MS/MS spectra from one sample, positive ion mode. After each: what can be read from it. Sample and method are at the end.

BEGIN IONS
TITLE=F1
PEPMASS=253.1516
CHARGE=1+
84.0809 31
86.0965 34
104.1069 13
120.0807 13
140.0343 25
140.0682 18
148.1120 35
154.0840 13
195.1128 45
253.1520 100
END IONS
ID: Likely formula C11H22N2O3 ([M+Na]+, ion C11H22N2NaO3+). Likely class: Carboxylic acids and derivatives. Eluted at 0.7 min.
Fragment ions: m/z 84.0809 C5H10N+; m/z 86.0965 C5H12N+; m/z 104.1069 C5H14NO+; m/z 120.0807 C8H10N+; m/z 140.0682 C5H11NNaO2+; m/z 148.1120 C10H14N+; m/z 154.0840 C6H13NNaO2+ (C5H9NO lost); m/z 253.1520 C11H22N2NaO3+ (precursor)

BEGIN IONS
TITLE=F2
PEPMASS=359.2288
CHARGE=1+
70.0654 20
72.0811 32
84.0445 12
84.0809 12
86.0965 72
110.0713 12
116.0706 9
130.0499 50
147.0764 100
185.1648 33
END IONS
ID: Likely formula C16H30N4O5 ([M+H]+, ion C16H31N4O5+). Likely class: Polypeptides. Eluted at 0.5 min.
Fragment ions: m/z 70.0654 C4H8N+; m/z 72.0811 C4H10N+; m/z 84.0445 C4H6NO+; m/z 84.0809 C5H10N+; m/z 86.0965 C5H12N+; m/z 110.0713 C5H8N3+; m/z 116.0706 C5H10NO2+; m/z 130.0499 C5H8NO3+; m/z 147.0764 C5H11N2O3+; m/z 185.1648 C10H21N2O+
Structure candidates for C16H30N4O5 [M+H]+, most likely first: Val-Leu-Gln, CC(C)CC(NC(=O)C(N)C(C)C)C(=O)NC(CCC(N)=O)C(=O)O, p=21%; Val-Ile-Gln, CCC(C)C(NC(=O)C(N)C(C)C)C(=O)NC(CCC(N)=O)C(=O)O, p=12%; other, p=67%

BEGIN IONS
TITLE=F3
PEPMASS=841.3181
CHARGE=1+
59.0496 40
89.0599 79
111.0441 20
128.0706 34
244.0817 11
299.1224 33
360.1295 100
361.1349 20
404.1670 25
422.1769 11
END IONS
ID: Low-mass fragments fit 89.0599 C4H9O2+, 59.0496 C3H7O+. Possible markers: 89.0599 (polyethylene glycol unit). Formula: undetermined. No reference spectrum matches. Eluted at 0.7 min.

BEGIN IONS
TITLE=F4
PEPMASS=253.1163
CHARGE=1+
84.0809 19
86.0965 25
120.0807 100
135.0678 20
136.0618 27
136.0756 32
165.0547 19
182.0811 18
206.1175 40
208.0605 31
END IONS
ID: Likely formula C12H16N2O4 ([M+H]+, ion C12H17N2O4+). This scan alone may not settle the call. Eluted at 0.4 min.
Fragment ions: m/z 84.0809 C5H10N+; m/z 86.0965 C5H12N+; m/z 120.0807 C8H10N+; m/z 135.0678 C8H9NO+•; m/z 136.0756 C8H10NO+; m/z 165.0547 C9H9O3+ (C3H8N2O lost); m/z 182.0811 C9H12NO3+ (C3H5NO lost); m/z 208.0605 C10H10NO4+ (C2H7N lost)

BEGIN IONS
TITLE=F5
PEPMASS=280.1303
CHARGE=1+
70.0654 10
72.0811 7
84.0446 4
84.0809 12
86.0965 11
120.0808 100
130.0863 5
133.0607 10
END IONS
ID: [M+H]+ of C13H17N3O4; a weak lead is Phe-Asn, NC(=O)CC(NC(=O)C(N)Cc1ccccc1)C(=O)O or something close to it. Likely class: Carboxylic acids and derivatives. Eluted at 0.5 min.
Fragment ions: m/z 70.0654 C4H8N+; m/z 72.0811 C4H10N+; m/z 84.0446 C4H6NO+; m/z 84.0809 C5H10N+; m/z 86.0965 C5H12N+; m/z 120.0808 C8H10N+; m/z 130.0863 C6H12NO2+; m/z 133.0607 C4H9N2O3+
Structure candidates for C13H17N3O4 [M+H]+, most likely first: Phe-Asn, NC(=O)CC(NC(=O)C(N)Cc1ccccc1)C(=O)O, p=59%; other, p=41%

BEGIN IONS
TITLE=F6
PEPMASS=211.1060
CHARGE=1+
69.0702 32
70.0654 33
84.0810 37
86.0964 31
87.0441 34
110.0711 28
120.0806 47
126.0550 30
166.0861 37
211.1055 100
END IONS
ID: Ion formula probably C8H16N2NaO3+. The call may need more than this one scan. Eluted at 0.6 min.
Fragment ions: m/z 69.0702 C5H9+; m/z 70.0654 C4H8N+; m/z 84.0810 C5H10N+; m/z 86.0964 C5H12N+; m/z 87.0441 C4H7O2+; m/z 120.0806 C8H10N+ (H6NNaO3 lost); m/z 126.0550 C6H8NO2+ (C2H8NNaO lost); m/z 211.1055 C8H16N2NaO3+ (precursor)

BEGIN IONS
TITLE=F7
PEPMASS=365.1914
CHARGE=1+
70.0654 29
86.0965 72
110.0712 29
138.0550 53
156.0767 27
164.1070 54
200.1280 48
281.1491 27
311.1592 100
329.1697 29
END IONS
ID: Likely formula C15H28N2O8 ([M+H]+, ion C15H29N2O8+). This scan alone may not settle the call. Eluted at 0.5 min.
Fragment ions: m/z 70.0654 C4H8N+; m/z 86.0965 C5H12N+; m/z 138.0550 C7H8NO2+; m/z 164.1070 C10H14NO+; m/z 200.1280 C10H18NO3+; m/z 281.1491 C14H21N2O4+ (CH8O4 lost); m/z 311.1592 C15H23N2O5+ (3 H2O lost); m/z 329.1697 C15H25N2O6+ (2 H2O lost)

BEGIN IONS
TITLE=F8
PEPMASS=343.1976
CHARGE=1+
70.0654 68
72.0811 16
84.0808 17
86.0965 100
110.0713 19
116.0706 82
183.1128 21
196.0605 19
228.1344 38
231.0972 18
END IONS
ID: [M+H]+ of C15H26N4O5; a weak lead is Leu-Asn-Pro, CC(C)CC(N)C(=O)NC(CC(N)=O)C(=O)N1CCCC1C(=O)O or something close to it. Eluted at 0.7 min.
Fragment ions: m/z 70.0654 C4H8N+; m/z 72.0811 C4H10N+; m/z 84.0808 C5H10N+; m/z 86.0965 C5H12N+; m/z 110.0713 C5H8N3+; m/z 116.0706 C5H10NO2+; m/z 183.1128 C9H15N2O2+; m/z 196.0605 C9H10NO4+; m/z 228.1344 C10H18N3O3+; m/z 231.0972 C9H15N2O5+
Structure candidates for C15H26N4O5 [M+H]+, most likely first: Leu-Asn-Pro, CC(C)CC(N)C(=O)NC(CC(N)=O)C(=O)N1CCCC1C(=O)O, p=38%; Ile-Asn-Pro, CCC(C)C(N)C(=O)NC(CC(N)=O)C(=O)N1CCCC1C(=O)O, p=7%; other, p=55%

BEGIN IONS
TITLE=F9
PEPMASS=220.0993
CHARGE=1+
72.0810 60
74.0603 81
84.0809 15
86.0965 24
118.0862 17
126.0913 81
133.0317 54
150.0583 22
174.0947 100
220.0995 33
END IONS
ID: Likely formula C9H17NO3S ([M+H]+, ion C9H18NO3S+). Likely class: Carboxylic acids and derivatives. This scan alone may not settle the call. Eluted at 0.5 min.
Fragment ions: m/z 72.0810 C4H10N+; m/z 74.0603 C3H8NO+; m/z 84.0809 C5H10N+; m/z 86.0965 C5H12N+; m/z 118.0862 C5H12NO2+; m/z 126.0913 C7H12NO+ (C2H6O2S lost); m/z 133.0317 C5H9O2S+ (C4H9NO lost); m/z 150.0583 C5H12NO2S+ (C4H6O lost); m/z 174.0947 C8H16NOS+ (CH2O2 lost); m/z 220.0995 C9H18NO3S+ (precursor)

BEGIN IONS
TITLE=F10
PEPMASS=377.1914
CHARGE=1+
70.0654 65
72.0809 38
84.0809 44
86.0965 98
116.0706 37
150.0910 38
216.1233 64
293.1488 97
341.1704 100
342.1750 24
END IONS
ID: Ion formula probably C16H29N2O8+. Eluted at 0.7 min.
Fragment ions: m/z 70.0654 C4H8N+; m/z 72.0809 C4H10N+; m/z 84.0809 C5H10N+; m/z 86.0965 C5H12N+; m/z 116.0706 C5H10NO2+; m/z 150.0910 C9H12NO+; m/z 216.1233 C10H18NO4+; m/z 293.1488 C15H21N2O4+ (CH8O4 lost); m/z 341.1704 C16H25N2O6+ (2 H2O lost)

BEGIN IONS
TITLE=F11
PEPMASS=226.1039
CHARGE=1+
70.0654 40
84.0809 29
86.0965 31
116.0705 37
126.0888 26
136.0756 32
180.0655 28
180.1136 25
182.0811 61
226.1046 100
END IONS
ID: Likely formula C9H17NO4 ([M+Na]+, ion C9H17NNaO4+). This ion alone may not settle the call. Eluted at 0.7 min.
Fragment ions: m/z 70.0654 C4H8N+; m/z 84.0809 C5H10N+; m/z 86.0965 C5H12N+; m/z 116.0705 C5H10NO2+; m/z 126.0888 C5H13NNaO+; m/z 136.0756 C8H10NO+ (CH7NaO3 lost); m/z 226.1046 C9H17NNaO4+ (precursor)

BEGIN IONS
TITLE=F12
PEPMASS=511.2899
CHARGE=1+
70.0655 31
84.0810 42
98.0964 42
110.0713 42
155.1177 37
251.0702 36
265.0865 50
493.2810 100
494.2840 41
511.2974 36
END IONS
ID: Likely formula C28H38N4O5 ([M+H]+, ion C28H39N4O5+). This scan alone may not settle the call. Eluted at 0.6 min.
Fragment ions: m/z 70.0655 C4H8N+; m/z 84.0810 C5H10N+; m/z 98.0964 C6H12N+; m/z 110.0713 C5H8N3+; m/z 155.1177 C8H15N2O+; m/z 251.0702 C16H11O3+; m/z 265.0865 C17H13O3+; m/z 493.2810 C28H37N4O4+ (H2O lost); m/z 511.2974 C28H39N4O5+ (precursor)

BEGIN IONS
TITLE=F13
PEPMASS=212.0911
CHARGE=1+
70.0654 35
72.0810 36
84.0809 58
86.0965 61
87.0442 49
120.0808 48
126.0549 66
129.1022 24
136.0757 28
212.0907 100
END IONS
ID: Likely formula C10H13NO4 ([M+H]+, ion C10H14NO4+). Eluted at 0.5 min.
Fragment ions: m/z 70.0654 C4H8N+; m/z 72.0810 C4H10N+; m/z 84.0809 C5H10N+; m/z 87.0442 C4H7O2+; m/z 120.0808 C8H10N+ (C2H4O4 lost); m/z 126.0549 C6H8NO2+ (C4H6O2 lost); m/z 136.0757 C8H10NO+ (C2H4O3 lost); m/z 212.0907 C10H14NO4+ (precursor)

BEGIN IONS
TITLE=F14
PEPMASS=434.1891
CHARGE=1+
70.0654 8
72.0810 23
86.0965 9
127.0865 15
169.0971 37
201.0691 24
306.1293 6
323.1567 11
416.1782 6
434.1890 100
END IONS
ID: Likely formula C17H31N5O4S2 ([M+H]+, ion C17H32N5O4S2+). Likely class: Carboxylic acids and derivatives. Eluted at 0.4 min.
Fragment ions: m/z 70.0654 C4H8N+; m/z 72.0810 C4H10N+; m/z 86.0965 C5H12N+; m/z 127.0865 C6H11N2O+; m/z 169.0971 C8H13N2O2+; m/z 306.1293 C12H24N3O2S2+; m/z 323.1567 C12H27N4O2S2+; m/z 416.1782 C17H30N5O3S2+ (H2O lost); m/z 434.1890 C17H32N5O4S2+ (precursor)

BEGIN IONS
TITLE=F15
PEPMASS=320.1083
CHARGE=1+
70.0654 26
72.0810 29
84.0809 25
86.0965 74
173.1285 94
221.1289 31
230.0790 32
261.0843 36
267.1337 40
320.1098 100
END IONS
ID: Likely formula C14H19NO6 ([M+Na]+, ion C14H19NNaO6+). Eluted at 0.7 min.

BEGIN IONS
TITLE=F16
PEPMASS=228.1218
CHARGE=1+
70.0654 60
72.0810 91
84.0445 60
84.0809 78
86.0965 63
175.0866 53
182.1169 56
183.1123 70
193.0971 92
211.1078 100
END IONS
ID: Likely formula C11H17NO4 ([M+H]+, ion C11H18NO4+). Eluted at 0.4 min.

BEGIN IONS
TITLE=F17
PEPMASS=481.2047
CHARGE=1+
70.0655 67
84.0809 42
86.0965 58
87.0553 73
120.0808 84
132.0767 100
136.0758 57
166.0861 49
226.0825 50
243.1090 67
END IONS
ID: Low-mass fragments fit 136.0758 C8H10NO+, 120.0808 C8H10N+, 87.0553 C3H7N2O+, 86.0965 C5H12N+, 84.0809 C5H10N+, 70.0655 C4H8N+. Possible markers: 136.0758 (tyrosine immonium), 120.0808 (phenylalanine immonium), 84.0809 (lysine or pipecolate immonium). Formula: undetermined. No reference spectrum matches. Eluted at 0.5 min.

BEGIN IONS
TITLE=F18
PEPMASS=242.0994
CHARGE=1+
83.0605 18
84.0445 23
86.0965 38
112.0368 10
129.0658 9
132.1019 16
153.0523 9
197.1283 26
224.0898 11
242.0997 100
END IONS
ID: Likely pantothenic acid, CC(C)(CO)C(O)C(=O)NCCC(=O)O (C9H17NO5, [M+Na]+). Eluted at 0.6 min.
Fragment ions: m/z 84.0445 C4H6NO+; m/z 86.0965 C5H12N+; m/z 112.0368 C3H7NNaO2+; m/z 132.1019 C6H14NO2+; m/z 153.0523 C6H10NaO3+ (C3H7NO2 lost); m/z 224.0898 C9H15NNaO4+ (H2O lost); m/z 242.0997 C9H17NNaO5+ (precursor)
Structure candidates for C9H17NO5 [M+Na]+, most likely first: pantothenic acid, CC(C)(CO)C(O)C(=O)NCCC(=O)O, p=74%; other, p=26%

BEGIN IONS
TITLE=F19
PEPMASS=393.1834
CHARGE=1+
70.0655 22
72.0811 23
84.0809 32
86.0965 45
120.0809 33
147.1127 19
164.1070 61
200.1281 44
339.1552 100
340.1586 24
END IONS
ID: Likely formula C16H28N2O9 ([M+H]+, ion C16H29N2O9+). Eluted at 0.5 min.
Fragment ions: m/z 70.0655 C4H8N+; m/z 72.0811 C4H10N+; m/z 84.0809 C5H10N+; m/z 86.0965 C5H12N+; m/z 120.0809 C8H10N+; m/z 147.1127 C6H15N2O2+; m/z 164.1070 C10H14NO+; m/z 200.1281 C10H18NO3+; m/z 339.1552 C16H23N2O6+ (3 H2O lost)

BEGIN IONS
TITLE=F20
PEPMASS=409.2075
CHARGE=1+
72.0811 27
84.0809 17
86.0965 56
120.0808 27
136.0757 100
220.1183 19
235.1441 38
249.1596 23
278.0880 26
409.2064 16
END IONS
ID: [M+H]+ of C19H28N4O6; a weak lead is Leu-Tyr-Asn, CC(C)CC(N)C(=O)NC(Cc1ccc(O)cc1)C(=O)NC(CC(N)=O)C(=O)O or something close to it. Eluted at 0.6 min.
Fragment ions: m/z 72.0811 C4H10N+; m/z 84.0809 C5H10N+; m/z 86.0965 C5H12N+; m/z 120.0808 C8H10N+; m/z 136.0757 C8H10NO+; m/z 220.1183 C9H18NO5+; m/z 235.1441 C13H19N2O2+; m/z 249.1596 C14H21N2O2+; m/z 409.2064 C19H29N4O6+ (precursor)

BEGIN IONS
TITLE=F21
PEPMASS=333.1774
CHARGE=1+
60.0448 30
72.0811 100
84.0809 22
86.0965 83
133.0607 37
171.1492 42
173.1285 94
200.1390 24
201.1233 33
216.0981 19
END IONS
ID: Likely formula C13H24N4O6 ([M+H]+, ion C13H25N4O6+). This scan alone may not settle the call. Eluted at 0.4 min.
Fragment ions: m/z 60.0448 C2H6NO+; m/z 72.0811 C4H10N+; m/z 84.0809 C5H10N+; m/z 86.0965 C5H12N+; m/z 133.0607 C4H9N2O3+; m/z 171.1492 C9H19N2O+; m/z 173.1285 C8H17N2O2+; m/z 200.1390 C9H18N3O2+; m/z 201.1233 C9H17N2O3+; m/z 216.0981 C8H14N3O4+

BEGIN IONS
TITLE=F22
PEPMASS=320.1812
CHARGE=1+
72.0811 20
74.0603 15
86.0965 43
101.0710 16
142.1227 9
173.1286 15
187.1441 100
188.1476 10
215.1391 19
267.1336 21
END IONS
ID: [M+H]+ of C13H25N3O6; a weak lead is Thr-Ile-Ser, CCC(C)C(NC(=O)C(N)C(C)O)C(=O)NC(CO)C(=O)O or something close to it. Eluted at 0.4 min.
Fragment ions: m/z 72.0811 C4H10N+; m/z 74.0603 C3H8NO+; m/z 86.0965 C5H12N+; m/z 101.0710 C4H9N2O+; m/z 142.1227 C8H16NO+; m/z 173.1286 C8H17N2O2+; m/z 187.1441 C9H19N2O2+; m/z 215.1391 C10H19N2O3+; m/z 267.1336 C13H19N2O4+ (2 H2O + NH3 lost)

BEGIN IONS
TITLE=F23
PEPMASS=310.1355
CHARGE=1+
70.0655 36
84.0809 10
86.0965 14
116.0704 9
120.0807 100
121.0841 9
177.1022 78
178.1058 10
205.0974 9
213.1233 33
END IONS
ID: Low-mass fragments fit 120.0807 C8H10N+, 116.0704 C5H10NO2+, 86.0965 C5H12N+, 84.0809 C5H10N+, 70.0655 C4H8N+. Possible markers: 120.0807 (phenylalanine immonium), 70.0655 (proline immonium). Formula: undetermined. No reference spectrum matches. Eluted at 0.6 min.

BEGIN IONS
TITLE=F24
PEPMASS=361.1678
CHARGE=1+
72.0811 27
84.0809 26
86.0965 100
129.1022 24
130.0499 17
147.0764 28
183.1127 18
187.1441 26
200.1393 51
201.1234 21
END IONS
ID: Low-mass fragments fit 147.0764 C5H11N2O3+, 130.0499 C5H8NO3+, 86.0965 C5H12N+, 84.0809 C5H10N+, 72.0811 C4H10N+. Possible markers: 86.0965 (leucine or isoleucine immonium), 84.0809 (lysine or pipecolate immonium). Formula: undetermined. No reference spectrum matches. Eluted at 0.5 min.

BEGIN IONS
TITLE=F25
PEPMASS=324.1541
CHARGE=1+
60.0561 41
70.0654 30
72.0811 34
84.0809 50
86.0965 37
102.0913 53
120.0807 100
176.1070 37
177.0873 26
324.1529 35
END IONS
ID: [M+H]+ of C15H21N3O5; a weak lead is Phe-Ala-Ser, CC(NC(=O)C(N)Cc1ccccc1)C(=O)NC(CO)C(=O)O or something close to it. Eluted at 0.6 min.
Fragment ions: m/z 70.0654 C4H8N+; m/z 72.0811 C4H10N+; m/z 84.0809 C5H10N+; m/z 86.0965 C5H12N+; m/z 102.0913 C5H12NO+; m/z 120.0807 C8H10N+; m/z 176.1070 C11H14NO+; m/z 177.0873 C6H13N2O4+; m/z 324.1529 C15H22N3O5+ (precursor)

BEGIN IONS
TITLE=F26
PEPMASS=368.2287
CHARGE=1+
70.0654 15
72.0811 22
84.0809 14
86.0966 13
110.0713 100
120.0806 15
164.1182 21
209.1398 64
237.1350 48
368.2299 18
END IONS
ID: Likely formula C17H29N5O4 ([M+H]+, ion C17H30N5O4+). Eluted at 0.7 min.
Fragment ions: m/z 70.0654 C4H8N+; m/z 72.0811 C4H10N+; m/z 84.0809 C5H10N+; m/z 86.0966 C5H12N+; m/z 110.0713 C5H8N3+; m/z 120.0806 C8H10N+; m/z 164.1182 C9H14N3+; m/z 209.1398 C10H17N4O+; m/z 237.1350 C11H17N4O2+; m/z 368.2299 C17H30N5O4+ (precursor)
Structure candidates for C17H29N5O4 [M+H]+, most likely first: CCC(C)C(NC(=O)C(NC(=O)C(N)Cc1cnc[nH]1)C(C)C)C(=O)O, p=17%; CC(C)CC(NC(=O)C(NC(=O)C(N)Cc1cnc[nH]1)C(C)C)C(=O)O, p=6%; other, p=77%

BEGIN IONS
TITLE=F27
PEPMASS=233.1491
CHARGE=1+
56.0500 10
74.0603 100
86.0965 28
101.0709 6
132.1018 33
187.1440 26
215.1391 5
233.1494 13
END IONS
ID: Likely formula C10H20N2O4 ([M+H]+, ion C10H21N2O4+). Likely class: Carboxylic acids and derivatives. Eluted at 0.6 min.
Fragment ions: m/z 56.0500 C3H6N+; m/z 74.0603 C3H8NO+; m/z 86.0965 C5H12N+; m/z 101.0709 C4H9N2O+; m/z 132.1018 C6H14NO2+; m/z 187.1440 C9H19N2O2+ (CH2O2 lost); m/z 215.1391 C10H19N2O3+ (H2O lost); m/z 233.1494 C10H21N2O4+ (precursor)
Structure candidates for C10H20N2O4 [M+H]+, most likely first: Threonylleucine, CC(C)CC(NC(=O)C(N)C(C)O)C(=O)O, p=30%; Thr-Ile, CCC(C)C(NC(=O)C(N)C(C)O)C(=O)O, p=10%; other, p=60%

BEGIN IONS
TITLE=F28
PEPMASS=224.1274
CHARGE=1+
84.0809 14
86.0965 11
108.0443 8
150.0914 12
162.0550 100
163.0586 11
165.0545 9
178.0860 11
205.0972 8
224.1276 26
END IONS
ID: Ion formula probably C12H18NO3+. Eluted at 0.5 min.
Fragment ions: m/z 84.0809 C5H10N+; m/z 86.0965 C5H12N+; m/z 108.0443 C6H6NO+; m/z 150.0914 C9H12NO+ (C3H6O2 lost); m/z 162.0550 C9H8NO2+ (C3H10O lost); m/z 165.0545 C9H9O3+ (C3H9N lost); m/z 178.0860 C10H12NO2+ (C2H6O lost); m/z 224.1276 C12H18NO3+ (precursor)

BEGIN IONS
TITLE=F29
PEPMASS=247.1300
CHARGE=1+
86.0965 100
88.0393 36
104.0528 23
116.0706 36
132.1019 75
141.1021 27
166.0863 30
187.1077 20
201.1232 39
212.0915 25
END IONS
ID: [M+H]+ of C10H18N2O5; a weak lead is Asp-Ile, CCC(C)C(NC(=O)C(N)CC(=O)O)C(=O)O or something close to it. Likely class: Carboxylic acids and derivatives. Eluted at 0.7 min.
Fragment ions: m/z 86.0965 C5H12N+; m/z 88.0393 C3H6NO2+; m/z 116.0706 C5H10NO2+; m/z 132.1019 C6H14NO2+; m/z 141.1021 C7H13N2O+; m/z 166.0863 C9H12NO2+ (CH7NO3 lost); m/z 187.1077 C8H15N2O3+ (C2H4O2 lost); m/z 201.1232 C9H17N2O3+ (CH2O2 lost); m/z 212.0915 C10H14NO4+ (H2O + NH3 lost)
Structure candidates for C10H18N2O5 [M+H]+, most likely first: Asp-Ile, CCC(C)C(NC(=O)C(N)CC(=O)O)C(=O)O, p=63%; aspartylleucine, CC(C)CC(NC(=O)C(N)CC(=O)O)C(=O)O, p=11%; other, p=26%

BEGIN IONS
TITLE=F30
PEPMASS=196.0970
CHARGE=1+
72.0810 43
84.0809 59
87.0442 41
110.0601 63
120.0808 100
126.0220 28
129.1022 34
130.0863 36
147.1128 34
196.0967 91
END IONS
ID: Likely formula C10H13NO3 ([M+H]+, ion C10H14NO3+). This scan alone may not settle the call. Eluted at 0.5 min.
Fragment ions: m/z 72.0810 C4H10N+; m/z 84.0809 C5H10N+; m/z 87.0442 C4H7O2+; m/z 110.0601 C6H8NO+ (C4H6O2 lost); m/z 120.0808 C8H10N+ (C2H4O3 lost); m/z 130.0863 C6H12NO2+ (C4H2O lost); m/z 196.0967 C10H14NO3+ (precursor)

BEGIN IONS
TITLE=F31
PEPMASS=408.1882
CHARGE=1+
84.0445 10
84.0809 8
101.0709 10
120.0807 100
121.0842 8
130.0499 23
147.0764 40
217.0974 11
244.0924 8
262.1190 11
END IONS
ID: Likely Phe-Asn-Gln, NC(=O)CCC(NC(=O)C(CC(N)=O)NC(=O)C(N)Cc1ccccc1)C(=O)O or a close isomer (C18H25N5O6, [M+H]+). Likely class: Polypeptides. Eluted at 0.5 min.
Fragment ions: m/z 84.0445 C4H6NO+; m/z 84.0809 C5H10N+; m/z 101.0709 C4H9N2O+; m/z 120.0807 C8H10N+; m/z 130.0499 C5H8NO3+; m/z 147.0764 C5H11N2O3+; m/z 217.0974 C12H13N2O2+; m/z 244.0924 C9H14N3O5+; m/z 262.1190 C13H16N3O3+
Structure candidates for C18H25N5O6 [M+H]+, most likely first: Phe-Asn-Gln, NC(=O)CCC(NC(=O)C(CC(N)=O)NC(=O)C(N)Cc1ccccc1)C(=O)O, p=75%; other, p=25%

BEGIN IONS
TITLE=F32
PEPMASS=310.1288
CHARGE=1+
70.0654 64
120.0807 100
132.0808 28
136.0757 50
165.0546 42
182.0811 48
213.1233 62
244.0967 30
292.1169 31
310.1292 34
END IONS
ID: Ion formula probably C15H20NO6+. Eluted at 0.6 min.
Fragment ions: m/z 70.0654 C4H8N+; m/z 120.0807 C8H10N+; m/z 132.0808 C9H10N+; m/z 136.0757 C8H10NO+; m/z 165.0546 C9H9O3+; m/z 182.0811 C9H12NO3+; m/z 244.0967 C14H14NO3+ (CH6O3 lost); m/z 292.1169 C15H18NO5+ (H2O lost); m/z 310.1292 C15H20NO6+ (precursor)

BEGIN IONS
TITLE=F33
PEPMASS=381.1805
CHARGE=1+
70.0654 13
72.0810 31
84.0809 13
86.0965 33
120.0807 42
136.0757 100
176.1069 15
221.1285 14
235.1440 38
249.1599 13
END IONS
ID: Tentative formulas, best first: C22H25N2O4+ 0.59. If right, neutral C22H24N2O4, [M+H]+. If C22H25N2O4+: fragments: 249.1599 C14H21N2O2+, 235.1440 C13H19N2O2+, 221.1285 C12H17N2O2+, 176.1069 C11H14NO+, 136.0757 C8H10NO+, 120.0807 C8H10N+, 86.0965 C5H12N+, 84.0809 C5H10N+, 72.0810 C4H10N+, 70.0654 C4H8N+. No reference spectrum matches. Eluted at 0.7 min.

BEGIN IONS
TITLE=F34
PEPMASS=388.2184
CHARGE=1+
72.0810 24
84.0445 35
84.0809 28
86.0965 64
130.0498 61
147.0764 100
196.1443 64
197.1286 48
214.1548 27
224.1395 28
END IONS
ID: [M+H]+ of C16H29N5O6; a weak lead is Gln-Leu-Gln, CC(C)CC(NC(=O)C(N)CCC(N)=O)C(=O)NC(CCC(N)=O)C(=O)O or something close to it. Likely class: Polypeptides. Eluted at 0.5 min.
Fragment ions: m/z 72.0810 C4H10N+; m/z 84.0445 C4H6NO+; m/z 84.0809 C5H10N+; m/z 86.0965 C5H12N+; m/z 130.0498 C5H8NO3+; m/z 147.0764 C5H11N2O3+; m/z 196.1443 C10H18N3O+; m/z 197.1286 C10H17N2O2+; m/z 214.1548 C10H20N3O2+; m/z 224.1395 C11H18N3O2+
Structure candidates for C16H29N5O6 [M+H]+, most likely first: Gln-Leu-Gln, CC(C)CC(NC(=O)C(N)CCC(N)=O)C(=O)NC(CCC(N)=O)C(=O)O, p=15%; other, p=85%

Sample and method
Species: Mus musculus
Mass spectrometer: Q Exactive
Preparation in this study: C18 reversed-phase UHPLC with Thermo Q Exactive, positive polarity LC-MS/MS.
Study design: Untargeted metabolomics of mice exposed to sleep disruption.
This injection: strain: C57BL/6N; method: C18 reversed-phase UHPLC, positive mode, Q Exactive; treatment: sleep disruption (group not specified)
Data set: ONR MouseStudy
MassIVE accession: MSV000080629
